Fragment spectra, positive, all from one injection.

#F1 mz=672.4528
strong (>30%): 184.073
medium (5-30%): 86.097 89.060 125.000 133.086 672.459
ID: By mass alone: 133.086 C6H13O3+, 89.060 C4H9O2+, 86.097 C5H12N+. RT = 6.5 min

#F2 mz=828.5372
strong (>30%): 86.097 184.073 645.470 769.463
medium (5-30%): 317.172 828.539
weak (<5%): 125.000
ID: C44H79NO11P+; most likely C44H78NO11P as [M+H]+. No structure assigned. Likely class: Glycerophospholipids. This scan alone may not settle the call. (p = 0.80). RT = 6.5 min.
Fragment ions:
- m/z 86.097 C5H12N+
- m/z 317.172 C12H30O7P+
- m/z 769.463 C41H70O11P+ (loss of C3H9N)
- m/z 828.539 C44H79NO11P+ precursor
Structure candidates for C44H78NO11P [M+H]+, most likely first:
- CCCCCC=CCC1C(=CC2OC2CCCC(=O)OC(COC(=O)CCCCCCCCCCCCCCC)COP(=O)([O-])OCC[N+](C)(C)C)C(=O)CC1O (33%)
- CCCCCCCCCCCCCCCC(=O)OCC(COP(=O)([O-])OCC[N+](C)(C)C)OC(=O)CCCC=CCC1OC1C=C1C(=O)CC(O)C1CCCCC (3%)
- CCCCCC=CCC1OC1C=C1C(=O)CC(O)C1CCCC(=O)OC(COC(=O)CCCCCCCCCCCCCCC)COP(=O)([O-])OCC[N+](C)(C)C (3%)
- something else (61%)

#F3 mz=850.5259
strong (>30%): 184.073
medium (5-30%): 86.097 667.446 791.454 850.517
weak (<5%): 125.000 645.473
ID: Tentative composition C44H78NNaO11P+. This scan alone may not settle the call. (p = 0.78). RT = 6.5 min.
Fragment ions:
- m/z 86.097 C5H12N+
- m/z 850.517 C44H78NNaO11P+ precursor

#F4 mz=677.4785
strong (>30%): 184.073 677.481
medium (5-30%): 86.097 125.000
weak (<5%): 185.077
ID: By mass alone: 86.097 C5H12N+. Ranked ion formulas (unconfirmed): C35H71N2O6P2+ (score 0.08, explains 93%). RT = 6.5 min

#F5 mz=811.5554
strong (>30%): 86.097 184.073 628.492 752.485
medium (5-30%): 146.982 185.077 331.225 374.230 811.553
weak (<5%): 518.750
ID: Tentative composition C42H81N2NaO9P+. (p = 0.79). RT = 6.6 min.
Fragment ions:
- m/z 86.097 C5H12N+
- m/z 146.982 C2H5NaO4P+
- m/z 752.485 C39H72NNaO9P+ (loss of C3H9N)
- m/z 811.553 C42H81N2NaO9P+ precursor

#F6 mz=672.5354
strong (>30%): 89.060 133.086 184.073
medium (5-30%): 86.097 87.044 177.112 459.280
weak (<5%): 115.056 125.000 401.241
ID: By mass alone: 133.086 C6H13O3+, 89.060 C4H9O2+, 87.044 C4H7O2+, 86.097 C5H12N+. RT = 6.6 min

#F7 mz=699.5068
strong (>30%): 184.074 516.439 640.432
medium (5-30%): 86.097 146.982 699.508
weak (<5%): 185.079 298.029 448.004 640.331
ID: A weak lead: SM 31:1;O3, C36H73N2O7P, [M+Na]+. (p = 0.60). RT = 6.7 min.
Fragment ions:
- m/z 86.097 C5H12N+
- m/z 146.982 C2H5NaO4P+
- m/z 640.432 C33H64NNaO7P+ (loss of C3H9N)
- m/z 699.508 C36H73N2NaO7P+ precursor

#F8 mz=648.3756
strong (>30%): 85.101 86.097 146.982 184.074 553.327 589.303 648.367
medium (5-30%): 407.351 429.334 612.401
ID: Precursor loses C3H9N to 589.303. By mass alone: 86.097 C5H12N+, 85.101 C6H13+. RT = 6.7 min

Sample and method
Sample origin: Tunicata
Instrument: 6545 Q-TOF LC/MS
Preparation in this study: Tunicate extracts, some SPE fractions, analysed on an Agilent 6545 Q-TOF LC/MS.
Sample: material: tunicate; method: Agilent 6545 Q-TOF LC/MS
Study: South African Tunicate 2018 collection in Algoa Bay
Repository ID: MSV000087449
